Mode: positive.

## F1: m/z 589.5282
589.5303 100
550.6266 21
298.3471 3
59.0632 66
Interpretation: Ion formula C37H69N2O3+; adduct and structure open. Another ion of the same compound would help confirm this. Retention time: 495 s.

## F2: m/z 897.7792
897.7718 48
892.6877 3
810.6885 7 C48H92NO8+
798.6797 42 C47H92NO8+
780.6655 100 C46H88N2O7+•
712.6208 6
677.6558 3
636.6201 7
630.6190 2
618.6146 32
600.6045 10
588.6065 3
478.3510 4
264.2693 13 C18H34N+
208.0005 2
184.0717 2
Interpretation: Probably HexCer 47:2;O2, C53H101NO8, as [M+NH4]+. Estimated probability 0.81. Retention time: 494 s.

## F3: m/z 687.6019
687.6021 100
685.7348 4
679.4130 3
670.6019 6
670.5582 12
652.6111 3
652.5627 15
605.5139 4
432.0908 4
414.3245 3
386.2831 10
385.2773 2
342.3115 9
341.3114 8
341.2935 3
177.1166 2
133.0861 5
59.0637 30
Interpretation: Ion formula C43H79N2O4+; adduct and structure open. Another ion of the same compound would help confirm this. Retention time: 493 s.

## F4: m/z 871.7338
871.7383 70 precursor
813.6807 100 C48H93O9+
795.6827 8 C47H91N2O7+
784.6638 11 C46H90NO8+
766.6487 22 C45H86N2O7+•
604.6024 8 C40H78NO2+
586.5880 2
264.2686 4
184.0735 20 C9H12O4+•
Interpretation: Best ion formula, uncertain: C50H99N2O9+. Another ion of the same compound would help confirm this. Estimated probability 0.53. Retention time: 476 s.

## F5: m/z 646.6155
646.6123 100 precursor
628.6014 29 C42H78NO2+
616.6003 10 C41H78NO2+
382.3672 2 C24H48NO2+
282.2785 6 C18H36NO+
265.2592 1
264.2686 30 C18H34N+
252.2682 6 C17H34N+
Interpretation: Tentatively the lipid Cer 42:3;O2 (C42H79NO3, [M+H]+). Estimated probability 0.52. Retention time: 470 s.

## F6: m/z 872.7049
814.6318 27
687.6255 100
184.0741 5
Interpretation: Best ion formula, uncertain: C50H99NO8P+. Retention time: 461 s.

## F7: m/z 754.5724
754.5715 100 precursor
736.5546 1
613.5524 16
574.5637 1
486.2982 3 C25H45NO6P+
466.3291 1
416.2917 3 C22H43NO4P+
392.2924 15 C20H43NO4P+
391.3198 5 C25H43O3+
390.2766 1
367.3205 1
365.3037 2 C23H41O3+
364.2609 2 C18H39NO4P+
363.2887 33 C23H39O3+
339.2880 4 C21H39O3+
307.2971 1
265.2740 1
264.2691 1
Interpretation: Tentatively the lipid PE O-38:4 (C43H80NO7P, [M+H]+). Estimated probability 0.59. Retention time: 460 s.

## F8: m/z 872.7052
869.9445 5
855.7079 29
837.6966 50 C50H96NO6P+•
814.6993 35
813.6982 5
796.6911 100 C48H95NO5P+
795.6885 13 C45H96O8P+
687.6264 48 C45H83O4+
675.6456 13
657.6359 10
634.6391 31
633.6360 13
632.6335 5 C42H82NO2+
616.6296 7
265.2725 6
264.2693 6 C18H34N+
184.0742 16 C5H15NO4P+
59.0636 13
Interpretation: Tentatively the lipid PC 42:1 (C50H98NO8P, [M+H]+). Estimated probability 0.60. Retention time: 502 s.

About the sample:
Sample origin: Mus musculus
Method: QTOF positive mode
Material: sciatic nerve
Genotype: wild type
Treatment: control diet
Strain: BTBR
Time: 36 weeks of age
Data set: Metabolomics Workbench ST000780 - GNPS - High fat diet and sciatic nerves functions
